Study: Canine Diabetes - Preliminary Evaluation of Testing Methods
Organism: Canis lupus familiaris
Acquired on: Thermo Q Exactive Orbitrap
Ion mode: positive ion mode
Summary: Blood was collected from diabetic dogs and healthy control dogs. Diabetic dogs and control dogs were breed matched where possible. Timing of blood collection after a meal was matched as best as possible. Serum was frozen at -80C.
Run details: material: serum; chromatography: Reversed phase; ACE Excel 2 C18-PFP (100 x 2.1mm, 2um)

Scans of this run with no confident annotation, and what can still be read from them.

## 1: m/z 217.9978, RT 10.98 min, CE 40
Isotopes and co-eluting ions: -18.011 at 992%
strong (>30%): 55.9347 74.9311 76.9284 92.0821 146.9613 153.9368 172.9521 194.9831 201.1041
Reads as inorganic or metal-containing ion. Estimated probability 0.80.

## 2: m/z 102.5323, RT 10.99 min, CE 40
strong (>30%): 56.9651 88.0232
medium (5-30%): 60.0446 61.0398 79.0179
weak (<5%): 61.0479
Not annotated. The spectrum may be mixed.

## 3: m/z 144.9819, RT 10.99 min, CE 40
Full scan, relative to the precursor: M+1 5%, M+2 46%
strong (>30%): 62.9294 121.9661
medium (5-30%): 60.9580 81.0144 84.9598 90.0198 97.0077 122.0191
Reads as inorganic or metal-containing ion. Estimated probability 0.80.

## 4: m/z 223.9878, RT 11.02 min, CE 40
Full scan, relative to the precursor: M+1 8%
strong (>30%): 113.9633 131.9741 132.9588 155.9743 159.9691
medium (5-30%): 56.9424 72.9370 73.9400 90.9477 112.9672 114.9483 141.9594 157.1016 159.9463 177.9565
Reads as inorganic or metal-containing ion. Estimated probability 0.80.

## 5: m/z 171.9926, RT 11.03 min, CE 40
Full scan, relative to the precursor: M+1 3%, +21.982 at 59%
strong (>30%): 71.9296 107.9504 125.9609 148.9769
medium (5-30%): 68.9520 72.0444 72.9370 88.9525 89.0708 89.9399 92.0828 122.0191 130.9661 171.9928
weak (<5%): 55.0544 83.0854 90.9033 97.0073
Reads as inorganic or metal-containing ion. Estimated probability 0.80.

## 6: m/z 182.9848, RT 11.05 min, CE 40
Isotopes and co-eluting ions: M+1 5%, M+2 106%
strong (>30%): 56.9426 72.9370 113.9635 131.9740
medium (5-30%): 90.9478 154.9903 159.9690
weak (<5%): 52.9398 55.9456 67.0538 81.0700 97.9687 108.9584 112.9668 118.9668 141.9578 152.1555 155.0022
Reads as inorganic or metal-containing ion. Estimated probability 0.80.

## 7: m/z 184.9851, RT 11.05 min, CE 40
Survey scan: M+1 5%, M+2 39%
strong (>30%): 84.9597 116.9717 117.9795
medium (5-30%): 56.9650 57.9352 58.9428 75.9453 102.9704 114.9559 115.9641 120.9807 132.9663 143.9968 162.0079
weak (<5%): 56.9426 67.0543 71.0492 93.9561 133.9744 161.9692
Reads as inorganic or metal-containing ion. Estimated probability 0.80.

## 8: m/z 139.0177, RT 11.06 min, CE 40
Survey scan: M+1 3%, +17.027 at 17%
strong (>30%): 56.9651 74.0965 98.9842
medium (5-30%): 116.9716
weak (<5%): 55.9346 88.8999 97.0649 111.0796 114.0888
Reads as inorganic or metal-containing ion. Estimated probability 0.80.

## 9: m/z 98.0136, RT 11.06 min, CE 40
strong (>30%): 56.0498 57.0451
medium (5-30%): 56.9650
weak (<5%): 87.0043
Unknown. The spectrum may be mixed.

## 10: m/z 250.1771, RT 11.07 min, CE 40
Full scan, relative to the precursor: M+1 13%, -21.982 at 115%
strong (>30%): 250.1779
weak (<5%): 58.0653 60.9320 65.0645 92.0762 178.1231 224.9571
The ion is C13H25NNaO2+. Another ion of the same compound would help confirm this.

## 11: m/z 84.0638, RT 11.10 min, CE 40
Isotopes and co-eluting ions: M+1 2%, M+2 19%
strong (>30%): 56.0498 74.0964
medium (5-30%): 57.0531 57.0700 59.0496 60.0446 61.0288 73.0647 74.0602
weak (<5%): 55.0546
C4H7N2+; most likely C4H6N2 as [M+H]+. No structure assigned. The selected precursor is its M+1 isotope peak. Estimated probability 0.90.

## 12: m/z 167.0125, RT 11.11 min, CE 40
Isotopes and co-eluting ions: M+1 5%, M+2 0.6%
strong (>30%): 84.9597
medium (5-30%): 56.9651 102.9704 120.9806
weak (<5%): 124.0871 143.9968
Reads as inorganic or metal-containing ion. Estimated probability 0.80.

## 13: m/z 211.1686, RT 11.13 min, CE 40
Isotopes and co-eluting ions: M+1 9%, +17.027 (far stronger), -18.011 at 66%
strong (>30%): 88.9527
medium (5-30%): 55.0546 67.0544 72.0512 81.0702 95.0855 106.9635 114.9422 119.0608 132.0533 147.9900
Best ion formula, uncertain: C13H23O2+. A better scan would help confirm this. Some main peaks are unassigned, so the spectrum may be mixed.

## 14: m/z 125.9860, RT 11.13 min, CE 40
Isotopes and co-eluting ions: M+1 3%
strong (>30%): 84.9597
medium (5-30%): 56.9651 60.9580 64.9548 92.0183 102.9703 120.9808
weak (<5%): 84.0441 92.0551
Reads as inorganic or metal-containing ion. Estimated probability 0.80.

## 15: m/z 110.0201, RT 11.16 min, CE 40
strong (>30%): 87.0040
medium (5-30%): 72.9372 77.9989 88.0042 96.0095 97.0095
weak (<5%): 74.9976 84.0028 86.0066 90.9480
Probably not a sample metabolite as such: magnesium adduct ion, MgC2H4N3O+. Estimated probability 0.92.

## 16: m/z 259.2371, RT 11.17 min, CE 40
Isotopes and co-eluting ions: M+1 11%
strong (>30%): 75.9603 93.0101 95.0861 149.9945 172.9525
Best ion formula, uncertain: C14H31N2O2+. A better scan would help confirm this. Some main peaks are unassigned, so the spectrum may be mixed.

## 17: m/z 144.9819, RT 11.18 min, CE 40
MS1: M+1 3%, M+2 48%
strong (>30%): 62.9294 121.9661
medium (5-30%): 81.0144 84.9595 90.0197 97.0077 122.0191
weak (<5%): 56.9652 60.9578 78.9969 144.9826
Reads as inorganic or metal-containing ion. Estimated probability 0.80.

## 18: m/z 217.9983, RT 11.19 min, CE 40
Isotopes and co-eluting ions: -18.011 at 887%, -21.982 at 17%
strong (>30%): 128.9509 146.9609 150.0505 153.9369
Reads as inorganic or metal-containing ion. Estimated probability 0.65.

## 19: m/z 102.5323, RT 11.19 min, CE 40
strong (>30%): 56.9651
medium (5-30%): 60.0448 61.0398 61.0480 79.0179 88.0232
Unassigned. The spectrum may be mixed.

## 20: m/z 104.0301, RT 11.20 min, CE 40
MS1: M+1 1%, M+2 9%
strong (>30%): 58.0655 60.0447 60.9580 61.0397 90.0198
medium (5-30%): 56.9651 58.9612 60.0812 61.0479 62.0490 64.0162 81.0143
Unassigned.

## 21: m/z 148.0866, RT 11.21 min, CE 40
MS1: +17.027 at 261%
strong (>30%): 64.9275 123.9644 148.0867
Reads as inorganic or metal-containing ion. A better scan would help confirm this. Estimated probability 0.78.

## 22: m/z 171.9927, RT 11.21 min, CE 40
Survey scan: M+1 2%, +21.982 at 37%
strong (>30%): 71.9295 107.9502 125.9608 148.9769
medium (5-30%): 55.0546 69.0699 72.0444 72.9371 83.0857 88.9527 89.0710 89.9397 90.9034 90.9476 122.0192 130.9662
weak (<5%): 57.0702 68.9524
Reads as inorganic or metal-containing ion. Estimated probability 0.80.
